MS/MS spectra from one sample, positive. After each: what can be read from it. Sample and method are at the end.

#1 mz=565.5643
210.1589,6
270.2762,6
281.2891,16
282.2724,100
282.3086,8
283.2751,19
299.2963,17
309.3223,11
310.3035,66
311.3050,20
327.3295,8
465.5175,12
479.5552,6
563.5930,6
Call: Best ion formula, uncertain: C36H73N2O2+. The call may need more than this one scan. Much of the strong signal is not assigned to this ion. It comes off at 12.3 min.

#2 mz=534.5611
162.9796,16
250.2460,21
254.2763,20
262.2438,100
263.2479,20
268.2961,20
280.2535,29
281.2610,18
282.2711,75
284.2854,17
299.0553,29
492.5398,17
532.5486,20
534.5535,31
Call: Best ion formula, uncertain: C36H72NO+. The call may need more than this one scan. Much of the strong signal is not assigned to this ion. It comes off at 11.4 min.

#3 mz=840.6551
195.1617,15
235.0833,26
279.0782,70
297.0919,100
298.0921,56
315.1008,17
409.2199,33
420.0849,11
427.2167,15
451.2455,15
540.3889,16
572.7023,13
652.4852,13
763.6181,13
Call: Unassigned. It comes off at 12.0 min.

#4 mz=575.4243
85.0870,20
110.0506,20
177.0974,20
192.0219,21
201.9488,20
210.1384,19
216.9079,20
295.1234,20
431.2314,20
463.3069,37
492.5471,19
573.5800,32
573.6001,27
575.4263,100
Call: Best ion formula, uncertain: C33H60NaO6+. A better scan would help confirm this. Much of the strong signal is not assigned to this ion. It comes off at 11.5 min.

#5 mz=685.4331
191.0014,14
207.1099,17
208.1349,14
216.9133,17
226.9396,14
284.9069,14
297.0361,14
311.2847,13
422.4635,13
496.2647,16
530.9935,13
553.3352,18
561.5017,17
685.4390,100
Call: Best ion formula, uncertain: C42H63NaO4P+. Another ion of the same compound would help confirm this. Much of the strong signal is not assigned to this ion. It comes off at 12.5 min.

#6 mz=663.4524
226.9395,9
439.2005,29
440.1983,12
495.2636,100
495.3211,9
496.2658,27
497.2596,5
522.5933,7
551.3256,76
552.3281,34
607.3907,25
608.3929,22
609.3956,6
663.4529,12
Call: [M+H]+ of C42H63O4P, probably Tris(2,4-di-tert-butylphenyl)phosphate, CC(C)(C)c1ccc(OP(=O)(Oc2ccc(C(C)(C)C)cc2C(C)(C)C)Oc2ccc(C(C)(C)C)cc2C(C)(C)C)c(C(C)(C)C)c1. It comes off at 12.6 min.
Peak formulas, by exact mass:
439.2005: C26H32O4P+
495.2636: C30H40O4P+ (loss of C12H24)
551.3256: C34H48O4P+ (loss of C8H16)
607.3907: C38H56O4P+ (loss of C4H8)
663.4529: C42H64O4P+ precursor
Structure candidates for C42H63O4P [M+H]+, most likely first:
Tris(2,4-di-tert-butylphenyl)phosphate, CC(C)(C)c1ccc(OP(=O)(Oc2ccc(C(C)(C)C)cc2C(C)(C)C)Oc2ccc(C(C)(C)C)cc2C(C)(C)C)c(C(C)(C)C)c1 0.81
other 0.19

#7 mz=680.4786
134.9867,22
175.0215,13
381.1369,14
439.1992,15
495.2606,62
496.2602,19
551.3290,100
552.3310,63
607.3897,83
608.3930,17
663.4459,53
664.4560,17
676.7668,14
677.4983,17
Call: Best ion formula, uncertain: C42H67NO4P+. A better scan would help confirm this. It comes off at 12.6 min.

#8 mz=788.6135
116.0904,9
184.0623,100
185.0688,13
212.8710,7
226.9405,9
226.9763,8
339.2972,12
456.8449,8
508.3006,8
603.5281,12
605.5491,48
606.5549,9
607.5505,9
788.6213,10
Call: Best ion formula, uncertain: C44H87NO8P+. A better scan would help confirm this. Much of the strong signal is not assigned to this ion. It comes off at 13.3 min.

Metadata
Sample origin: Homo sapiens
Mass spectrometer: maXis
Material: sputum
Method: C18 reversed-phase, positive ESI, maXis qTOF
Dataset: Cross Sectional CF Sputum Samples
Repository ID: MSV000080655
